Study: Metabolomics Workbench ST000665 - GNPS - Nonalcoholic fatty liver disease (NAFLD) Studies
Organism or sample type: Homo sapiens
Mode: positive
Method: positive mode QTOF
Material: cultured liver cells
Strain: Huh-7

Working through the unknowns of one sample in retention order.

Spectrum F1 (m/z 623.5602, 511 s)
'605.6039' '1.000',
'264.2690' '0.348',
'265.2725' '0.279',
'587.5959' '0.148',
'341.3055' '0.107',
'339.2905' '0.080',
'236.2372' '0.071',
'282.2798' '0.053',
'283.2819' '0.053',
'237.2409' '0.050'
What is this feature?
Ion formula C39H75O5+; adduct and structure open. Much of the strong signal is not assigned to this ion.

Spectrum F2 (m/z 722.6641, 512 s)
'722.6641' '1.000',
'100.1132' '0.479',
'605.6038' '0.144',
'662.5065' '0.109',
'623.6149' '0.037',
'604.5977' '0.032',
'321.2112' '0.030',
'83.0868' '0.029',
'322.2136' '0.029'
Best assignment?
Ranked ion formulas (unconfirmed): C45H88NO5+ (72% of fragment height). Assuming C45H88NO5+: assigned ions: 623.6149 C44H79O+, 605.6038 C44H77+, 83.0868 C6H11+. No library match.

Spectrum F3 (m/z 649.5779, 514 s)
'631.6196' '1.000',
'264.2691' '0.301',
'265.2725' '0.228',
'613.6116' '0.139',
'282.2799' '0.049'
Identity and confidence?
Best ion formula, uncertain: C41H77O5+. Another ion of the same compound would help confirm this. Much of the strong signal is not assigned to this ion.

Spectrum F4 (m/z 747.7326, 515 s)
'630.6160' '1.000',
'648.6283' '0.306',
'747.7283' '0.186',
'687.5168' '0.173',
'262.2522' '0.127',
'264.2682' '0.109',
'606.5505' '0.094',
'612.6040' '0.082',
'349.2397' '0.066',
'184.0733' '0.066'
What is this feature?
Tentatively the lipid Cer 48:3;O2 (C48H91NO3, [M+NH4]+). (p = 0.62).
Peak assignments: 262.2522 = C18H32N+ | 264.2682 = C18H34N+ | 630.6160 = C42H80NO2+ loss of C6H15NO | 648.6283 = C42H82NO3+ loss of C6H13N | 747.7283 = precursor

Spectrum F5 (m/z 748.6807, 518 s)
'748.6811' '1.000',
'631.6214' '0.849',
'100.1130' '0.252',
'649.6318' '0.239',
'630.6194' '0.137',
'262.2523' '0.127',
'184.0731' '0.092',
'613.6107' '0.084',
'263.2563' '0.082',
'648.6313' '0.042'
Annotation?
Best ion formula, uncertain: C47H90NO5+. (p = 0.65).
Peak assignments: 100.1130 = C6H14N+ | 184.0731 = C9H12O4+• | 262.2523 = C18H32N+ | 613.6107 = C39H81O4+ loss of C8H9NO | 630.6194 = C42H80NO2+ loss of C5H10O3 | 631.6214 = C46H79+ loss of CH11NO5 | 648.6313 = C42H82NO3+ loss of C5H8O2 | 649.6318 = C46H81O+ loss of CH9NO4 | 748.6811 = precursor

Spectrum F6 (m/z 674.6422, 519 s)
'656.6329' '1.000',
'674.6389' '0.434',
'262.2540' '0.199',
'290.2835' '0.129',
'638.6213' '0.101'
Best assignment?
Tentatively the lipid Cer 44:3;O2 (C44H83NO3, [M+H]+). (p = 0.54).
Peak assignments: 262.2540 = C18H32N+ | 290.2835 = C20H36N+ | 638.6213 = C44H80NO+ loss of 2 H2O | 656.6329 = C44H82NO2+ loss of H2O | 674.6389 = precursor

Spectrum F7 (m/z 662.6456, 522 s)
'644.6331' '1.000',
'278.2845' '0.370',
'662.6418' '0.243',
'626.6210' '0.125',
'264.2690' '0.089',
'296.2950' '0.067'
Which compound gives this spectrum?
Tentatively the lipid Cer 43:2;O2 (C43H83NO3, [M+H]+). (p = 0.59).
Peak assignments: 264.2690 = C18H34N+ | 278.2845 = C19H36N+ | 296.2950 = C19H38NO+ | 626.6210 = C43H80NO+ loss of 2 H2O | 644.6331 = C43H82NO2+ loss of H2O | 662.6418 = precursor

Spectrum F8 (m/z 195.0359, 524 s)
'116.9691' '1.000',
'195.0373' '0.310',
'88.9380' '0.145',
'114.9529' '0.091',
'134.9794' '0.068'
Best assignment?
Likely inorganic or metal-containing ion. (p = 0.80)

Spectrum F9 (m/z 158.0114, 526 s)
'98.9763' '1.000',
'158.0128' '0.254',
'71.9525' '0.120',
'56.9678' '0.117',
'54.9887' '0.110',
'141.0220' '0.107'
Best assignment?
Likely inorganic or metal-containing ion. (p = 0.80)

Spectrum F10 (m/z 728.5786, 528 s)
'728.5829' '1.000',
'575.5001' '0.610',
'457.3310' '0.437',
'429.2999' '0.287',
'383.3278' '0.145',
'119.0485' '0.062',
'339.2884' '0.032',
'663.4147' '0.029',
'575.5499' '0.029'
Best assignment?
Best ion formula, uncertain: C45H78NO6+. (p = 0.73).
Peak assignments: 119.0485 = C8H7O+ | 339.2884 = C21H39O3+ | 429.2999 = C27H41O4+ | 457.3310 = C29H45O4+ | 728.5829 = precursor

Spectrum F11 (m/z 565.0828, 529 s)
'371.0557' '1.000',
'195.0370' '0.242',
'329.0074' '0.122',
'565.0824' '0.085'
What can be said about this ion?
Ranked ion formulas (unconfirmed): C16H27N2O16P2+ (95% of fragment height). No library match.

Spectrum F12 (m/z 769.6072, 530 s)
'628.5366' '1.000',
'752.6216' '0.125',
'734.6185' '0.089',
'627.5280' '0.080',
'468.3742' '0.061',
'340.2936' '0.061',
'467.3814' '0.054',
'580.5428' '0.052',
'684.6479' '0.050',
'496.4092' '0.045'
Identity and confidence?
Best ion formula, uncertain: C47H81N2O6+. Another ion of the same compound would help confirm this. (p = 0.71).
Peak assignments: 627.5280 = C36H71N2O6+ loss of C11H10

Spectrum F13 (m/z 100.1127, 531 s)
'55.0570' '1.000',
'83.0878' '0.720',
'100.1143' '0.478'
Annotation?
Ion formula C6H14N+; adduct and structure open.

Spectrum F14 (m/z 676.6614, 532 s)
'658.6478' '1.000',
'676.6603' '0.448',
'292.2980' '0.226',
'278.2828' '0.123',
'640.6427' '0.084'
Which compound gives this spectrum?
Tentatively the lipid Cer 44:2;O2 (C44H85NO3, [M+H]+). (p = 0.98).
Peak assignments: 640.6427 = C44H82NO+ loss of 2 H2O | 658.6478 = C44H84NO2+ loss of H2O | 676.6603 = precursor

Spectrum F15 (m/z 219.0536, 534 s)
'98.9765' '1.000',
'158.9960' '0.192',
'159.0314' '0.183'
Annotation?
Likely metal adduct ion. (p = 0.60)

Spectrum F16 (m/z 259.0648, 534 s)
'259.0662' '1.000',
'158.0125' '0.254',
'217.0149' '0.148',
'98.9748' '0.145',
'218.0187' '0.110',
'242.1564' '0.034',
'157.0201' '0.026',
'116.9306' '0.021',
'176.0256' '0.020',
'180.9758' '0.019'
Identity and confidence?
Reads as iron adduct ion (FeC13H17NO+). (p = 0.67)

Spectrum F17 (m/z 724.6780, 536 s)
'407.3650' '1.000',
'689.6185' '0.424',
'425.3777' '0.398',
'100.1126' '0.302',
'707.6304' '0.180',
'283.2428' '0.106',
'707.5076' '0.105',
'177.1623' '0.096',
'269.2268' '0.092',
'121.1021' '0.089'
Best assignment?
Fragments with one fitting formula: 121.1021 C9H13+, 100.1126 C6H14N+. No formula scored well. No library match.

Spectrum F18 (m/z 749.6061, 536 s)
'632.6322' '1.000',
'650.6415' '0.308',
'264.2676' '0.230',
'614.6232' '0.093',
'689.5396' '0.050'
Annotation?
Ion formula C47H82NaO5+; adduct and structure open. Another ion of the same compound would help confirm this.

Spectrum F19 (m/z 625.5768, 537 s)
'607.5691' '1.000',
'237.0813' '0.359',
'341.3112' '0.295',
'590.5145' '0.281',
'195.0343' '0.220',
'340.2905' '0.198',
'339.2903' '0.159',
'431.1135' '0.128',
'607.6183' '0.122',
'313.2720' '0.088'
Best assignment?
Ion formula C39H77O5+; adduct and structure open. This scan alone may not settle the call.

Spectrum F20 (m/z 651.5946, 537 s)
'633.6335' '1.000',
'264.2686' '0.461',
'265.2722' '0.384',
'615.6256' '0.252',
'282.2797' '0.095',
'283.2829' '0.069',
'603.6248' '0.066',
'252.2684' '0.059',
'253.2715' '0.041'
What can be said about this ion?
Best ion formula, uncertain: C41H79O5+. Another ion of the same compound would help confirm this. Much of the strong signal is not assigned to this ion.

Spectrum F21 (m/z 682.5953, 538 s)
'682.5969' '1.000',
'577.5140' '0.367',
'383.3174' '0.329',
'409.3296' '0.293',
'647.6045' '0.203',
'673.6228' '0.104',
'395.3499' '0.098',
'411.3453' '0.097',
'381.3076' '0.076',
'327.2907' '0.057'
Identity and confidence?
Ion formula C41H80NO6+; adduct and structure open.

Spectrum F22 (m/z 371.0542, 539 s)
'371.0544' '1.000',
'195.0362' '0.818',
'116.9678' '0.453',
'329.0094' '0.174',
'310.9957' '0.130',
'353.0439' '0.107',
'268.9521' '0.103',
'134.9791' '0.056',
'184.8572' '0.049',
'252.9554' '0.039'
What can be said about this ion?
Likely metal adduct ion. (p = 0.78)

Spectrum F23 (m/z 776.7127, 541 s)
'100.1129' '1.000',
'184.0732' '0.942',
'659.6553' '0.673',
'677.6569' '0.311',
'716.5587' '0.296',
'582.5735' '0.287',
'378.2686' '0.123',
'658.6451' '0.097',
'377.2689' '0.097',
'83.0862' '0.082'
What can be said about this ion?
Fragments with one fitting formula: 100.1129 C6H14N+, 83.0862 C6H11+. No formula scored well. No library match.

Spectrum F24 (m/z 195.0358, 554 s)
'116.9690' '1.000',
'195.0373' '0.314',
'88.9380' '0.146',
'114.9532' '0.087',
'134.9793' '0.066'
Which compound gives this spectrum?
Likely inorganic or metal-containing ion. (p = 0.80)

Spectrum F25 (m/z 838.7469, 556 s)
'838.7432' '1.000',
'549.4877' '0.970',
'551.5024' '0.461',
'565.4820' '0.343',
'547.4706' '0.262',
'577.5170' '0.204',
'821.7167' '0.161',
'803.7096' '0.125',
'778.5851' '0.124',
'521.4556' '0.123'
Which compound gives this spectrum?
Neutral losses: H2O + NH3 to 803.7096. No formula scored well. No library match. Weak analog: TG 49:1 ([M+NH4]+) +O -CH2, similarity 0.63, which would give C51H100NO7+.

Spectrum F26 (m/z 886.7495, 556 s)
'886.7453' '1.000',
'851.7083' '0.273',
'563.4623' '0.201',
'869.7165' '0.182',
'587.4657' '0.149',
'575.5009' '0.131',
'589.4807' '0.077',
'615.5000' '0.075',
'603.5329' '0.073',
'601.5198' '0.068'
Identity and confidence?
Best ion formula, uncertain: C55H100NO7+.
Peak assignments: 575.5009 = C37H67O4+ | 587.4657 = C37H63O5+ | 589.4807 = C37H65O5+ | 601.5198 = C39H69O4+ | 603.5329 = C39H71O4+ | 615.5000 = C39H67O5+ | 851.7083 = C55H95O6+ loss of H2O + NH3 | 886.7453 = precursor

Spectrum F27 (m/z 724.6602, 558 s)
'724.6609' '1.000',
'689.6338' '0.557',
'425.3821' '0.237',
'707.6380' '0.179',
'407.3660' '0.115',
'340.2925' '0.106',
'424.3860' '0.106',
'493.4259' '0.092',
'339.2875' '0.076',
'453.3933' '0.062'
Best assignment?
Best ion formula, uncertain: C48H86NO3+.

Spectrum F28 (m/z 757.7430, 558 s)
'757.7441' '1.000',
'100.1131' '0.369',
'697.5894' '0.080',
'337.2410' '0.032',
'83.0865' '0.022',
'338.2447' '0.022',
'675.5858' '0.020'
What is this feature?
Fragments with one fitting formula: 100.1131 C6H14N+, 83.0865 C6H11+. No formula scored well. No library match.

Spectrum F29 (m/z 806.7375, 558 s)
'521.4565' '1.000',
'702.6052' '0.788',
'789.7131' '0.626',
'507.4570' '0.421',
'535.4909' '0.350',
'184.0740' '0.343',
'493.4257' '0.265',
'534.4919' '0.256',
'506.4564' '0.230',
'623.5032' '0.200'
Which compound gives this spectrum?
Neutral losses: NH3 to 789.7131. No formula scored well. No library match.

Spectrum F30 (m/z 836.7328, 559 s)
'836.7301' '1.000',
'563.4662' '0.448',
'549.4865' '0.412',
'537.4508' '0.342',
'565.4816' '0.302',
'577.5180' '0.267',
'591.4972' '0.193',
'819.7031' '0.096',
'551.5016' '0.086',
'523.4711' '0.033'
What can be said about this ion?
Likely formula C51H94O7 ([M+NH4]+, ion C51H98NO7+). Likely class: Glycerolipids. (p = 0.98).
Peak assignments: 523.4711 = C33H63O4+ | 537.4508 = C33H61O5+ | 549.4865 = C35H65O4+ | 551.5016 = C35H67O4+ | 563.4662 = C35H63O5+ | 565.4816 = C35H65O5+ | 577.5180 = C37H69O4+ | 591.4972 = C37H67O5+ | 819.7031 = C51H95O7+ loss of NH3 | 836.7301 = precursor

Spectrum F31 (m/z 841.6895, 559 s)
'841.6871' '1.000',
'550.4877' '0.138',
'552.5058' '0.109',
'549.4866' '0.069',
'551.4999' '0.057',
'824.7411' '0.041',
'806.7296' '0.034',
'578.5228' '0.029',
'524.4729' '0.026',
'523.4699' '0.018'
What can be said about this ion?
Ion formula C51H94NaO7+; adduct and structure open. Another ion of the same compound would help confirm this.

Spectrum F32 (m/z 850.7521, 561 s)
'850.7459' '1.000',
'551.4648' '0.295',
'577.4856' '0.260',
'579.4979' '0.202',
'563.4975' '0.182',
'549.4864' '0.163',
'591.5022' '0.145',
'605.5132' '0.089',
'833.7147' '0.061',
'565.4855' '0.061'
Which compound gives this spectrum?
Best ion formula, uncertain: C52H100NO7+. (p = 0.80).
Peak assignments: 549.4864 = C35H65O4+ | 551.4648 = C34H63O5+ | 565.4855 = C35H65O5+ | 577.4856 = C36H65O5+ | 579.4979 = C36H67O5+ | 591.5022 = C37H67O5+ | 605.5132 = C38H69O5+ | 850.7459 = precursor

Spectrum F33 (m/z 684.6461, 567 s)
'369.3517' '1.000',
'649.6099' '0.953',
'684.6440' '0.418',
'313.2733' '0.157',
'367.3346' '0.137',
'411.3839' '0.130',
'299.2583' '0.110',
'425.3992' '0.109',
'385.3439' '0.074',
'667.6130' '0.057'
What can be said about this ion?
Neutral losses: H2O + NH3 to 649.6099. Ranked ion formulas (unconfirmed): C42H86NO5+ (74% of fragment height). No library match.

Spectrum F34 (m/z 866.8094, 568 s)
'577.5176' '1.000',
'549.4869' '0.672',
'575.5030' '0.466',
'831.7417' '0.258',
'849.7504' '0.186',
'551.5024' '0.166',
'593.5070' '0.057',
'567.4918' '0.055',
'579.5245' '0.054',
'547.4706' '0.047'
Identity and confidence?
Best ion formula, uncertain: C54H108NO6+. Much of the strong signal is not assigned to this ion.
